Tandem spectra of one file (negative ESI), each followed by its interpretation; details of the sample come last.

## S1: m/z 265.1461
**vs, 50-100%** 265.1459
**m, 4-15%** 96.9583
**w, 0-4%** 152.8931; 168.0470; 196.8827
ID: Best ion formula, uncertain: C12H25O4S-. RT = 11.9 min CE 25.

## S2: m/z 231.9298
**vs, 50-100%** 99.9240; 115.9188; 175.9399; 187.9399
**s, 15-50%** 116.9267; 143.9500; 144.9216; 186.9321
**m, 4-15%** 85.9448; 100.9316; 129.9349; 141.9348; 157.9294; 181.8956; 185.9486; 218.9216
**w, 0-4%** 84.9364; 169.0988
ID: Likely inorganic or metal-containing ion. Confidence 0.80. RT = 11.9 min CE 25.

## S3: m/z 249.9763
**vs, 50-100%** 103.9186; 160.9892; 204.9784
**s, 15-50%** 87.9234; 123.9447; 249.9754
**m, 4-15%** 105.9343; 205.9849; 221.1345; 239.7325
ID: Likely inorganic or metal-containing ion. Confidence 0.80. RT = 11.9 min CE 25.

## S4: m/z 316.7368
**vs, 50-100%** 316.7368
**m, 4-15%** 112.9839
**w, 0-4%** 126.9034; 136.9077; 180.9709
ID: Likely inorganic or metal-containing ion. This scan alone may not settle the call. Confidence 0.78. RT = 11.9 min CE 25.

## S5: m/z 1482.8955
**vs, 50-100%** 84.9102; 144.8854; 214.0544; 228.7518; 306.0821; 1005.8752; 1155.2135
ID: Best ion formula, uncertain: C73H132N3O27-. This scan alone may not settle the call. Much of the strong signal is not assigned to this ion. RT = 11.9 min CE 25.

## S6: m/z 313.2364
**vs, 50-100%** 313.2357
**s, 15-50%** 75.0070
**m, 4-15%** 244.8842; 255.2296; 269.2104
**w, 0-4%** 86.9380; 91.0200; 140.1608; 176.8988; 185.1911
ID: Best ion formula, uncertain: C18H33O4-. RT = 12.0 min CE 25.

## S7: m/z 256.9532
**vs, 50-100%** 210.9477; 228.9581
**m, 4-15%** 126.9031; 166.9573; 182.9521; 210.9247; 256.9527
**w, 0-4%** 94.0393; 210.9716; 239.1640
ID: Likely inorganic or metal-containing ion. Confidence 0.80. RT = 12.0 min CE 25.

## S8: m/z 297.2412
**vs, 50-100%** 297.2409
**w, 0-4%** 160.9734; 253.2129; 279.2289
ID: The ion is C18H33O3-. This scan alone may not settle the call. RT = 12.0 min CE 25.

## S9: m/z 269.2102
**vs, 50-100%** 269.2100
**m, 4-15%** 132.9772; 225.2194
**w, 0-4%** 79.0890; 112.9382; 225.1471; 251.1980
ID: Best ion formula, uncertain: C16H29O3-. This scan alone may not settle the call. RT = 12.0 min CE 25.

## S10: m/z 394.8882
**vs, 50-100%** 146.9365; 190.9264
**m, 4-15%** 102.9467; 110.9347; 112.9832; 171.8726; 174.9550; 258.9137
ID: Likely inorganic or metal-containing ion. Confidence 0.80. RT = 12.0 min CE 25.

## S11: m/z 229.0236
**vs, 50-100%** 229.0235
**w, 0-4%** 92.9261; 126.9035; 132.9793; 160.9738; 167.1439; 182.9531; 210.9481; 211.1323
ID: Likely inorganic or metal-containing ion. Confidence 0.80. RT = 12.0 min CE 25.

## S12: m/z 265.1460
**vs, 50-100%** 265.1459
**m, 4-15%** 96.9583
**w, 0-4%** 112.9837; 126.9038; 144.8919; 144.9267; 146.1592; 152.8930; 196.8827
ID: Likely inorganic or metal-containing ion. Confidence 0.80. RT = 12.0 min CE 25.

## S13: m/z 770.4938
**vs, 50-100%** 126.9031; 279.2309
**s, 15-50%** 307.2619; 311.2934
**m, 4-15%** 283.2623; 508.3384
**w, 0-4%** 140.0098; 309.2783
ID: Best ion formula, uncertain: C41H73NO10P-. Confidence 0.56. The spectrum may be mixed. RT = 12.0 min CE 25.
Peaks:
- 279.2309 C18H31O2-
- 283.2623 C18H35O2-
- 307.2619 C20H35O2-
- 311.2934 C20H39O2-
- 508.3384 C25H51NO7P-

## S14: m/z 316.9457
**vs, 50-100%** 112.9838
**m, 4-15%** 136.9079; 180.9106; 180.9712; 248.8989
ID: Likely inorganic or metal-containing ion. Confidence 0.80. RT = 12.0 min CE 25.

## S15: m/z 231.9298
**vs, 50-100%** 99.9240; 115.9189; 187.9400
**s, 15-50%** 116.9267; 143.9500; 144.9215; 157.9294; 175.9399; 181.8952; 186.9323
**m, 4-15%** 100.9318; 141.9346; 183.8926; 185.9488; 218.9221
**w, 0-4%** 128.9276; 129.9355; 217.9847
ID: Likely inorganic or metal-containing ion. Confidence 0.80. RT = 12.0 min CE 25.

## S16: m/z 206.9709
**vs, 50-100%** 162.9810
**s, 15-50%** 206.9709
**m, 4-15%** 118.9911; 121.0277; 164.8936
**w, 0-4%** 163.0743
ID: Likely inorganic or metal-containing ion. This scan alone may not settle the call. Confidence 0.78. RT = 12.0 min CE 25.

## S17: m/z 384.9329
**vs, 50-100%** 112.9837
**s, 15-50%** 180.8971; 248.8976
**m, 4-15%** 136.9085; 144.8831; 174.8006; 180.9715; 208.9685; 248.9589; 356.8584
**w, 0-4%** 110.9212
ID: Likely inorganic or metal-containing ion. Confidence 0.80. RT = 12.0 min CE 25.

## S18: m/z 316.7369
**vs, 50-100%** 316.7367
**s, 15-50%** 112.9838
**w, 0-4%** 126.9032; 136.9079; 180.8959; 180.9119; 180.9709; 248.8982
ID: Likely inorganic or metal-containing ion. Confidence 0.80. RT = 12.0 min CE 25.

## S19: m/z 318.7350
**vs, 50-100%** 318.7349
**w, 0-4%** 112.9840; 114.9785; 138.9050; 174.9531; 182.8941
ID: Likely inorganic or metal-containing ion. Confidence 0.80. RT = 12.0 min CE 25.

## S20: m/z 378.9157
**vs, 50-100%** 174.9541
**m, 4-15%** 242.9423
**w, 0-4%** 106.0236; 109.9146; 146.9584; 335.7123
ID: Likely inorganic or metal-containing ion. Confidence 0.80. RT = 12.1 min CE 25.

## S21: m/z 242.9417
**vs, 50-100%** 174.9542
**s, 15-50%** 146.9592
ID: Likely inorganic or metal-containing ion. This scan alone may not settle the call. Confidence 0.78. RT = 12.1 min CE 25.

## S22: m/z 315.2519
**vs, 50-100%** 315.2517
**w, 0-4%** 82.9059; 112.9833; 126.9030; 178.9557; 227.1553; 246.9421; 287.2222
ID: The ion is C18H35O4-. This scan alone may not settle the call. RT = 12.1 min CE 25.

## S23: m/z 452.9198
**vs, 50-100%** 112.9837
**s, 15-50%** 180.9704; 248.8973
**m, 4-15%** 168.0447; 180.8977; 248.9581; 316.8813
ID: Likely inorganic or metal-containing ion. Confidence 0.80. RT = 12.1 min CE 25.

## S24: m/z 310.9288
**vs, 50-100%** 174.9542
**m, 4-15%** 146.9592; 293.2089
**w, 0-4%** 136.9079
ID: Likely inorganic or metal-containing ion. Confidence 0.80. The spectrum may be mixed. RT = 12.1 min CE 25.

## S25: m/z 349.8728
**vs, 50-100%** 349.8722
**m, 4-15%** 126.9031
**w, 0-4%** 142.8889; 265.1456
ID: Likely inorganic or metal-containing ion. Confidence 0.80. RT = 12.1 min CE 25.

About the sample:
Instrument: Thermo Q Exactive Plus Orbitrap
Study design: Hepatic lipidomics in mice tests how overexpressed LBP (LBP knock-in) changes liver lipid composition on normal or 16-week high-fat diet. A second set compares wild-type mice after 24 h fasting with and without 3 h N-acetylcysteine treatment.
Method: negative mode, reversed phase C18
Run type: pooled QC
This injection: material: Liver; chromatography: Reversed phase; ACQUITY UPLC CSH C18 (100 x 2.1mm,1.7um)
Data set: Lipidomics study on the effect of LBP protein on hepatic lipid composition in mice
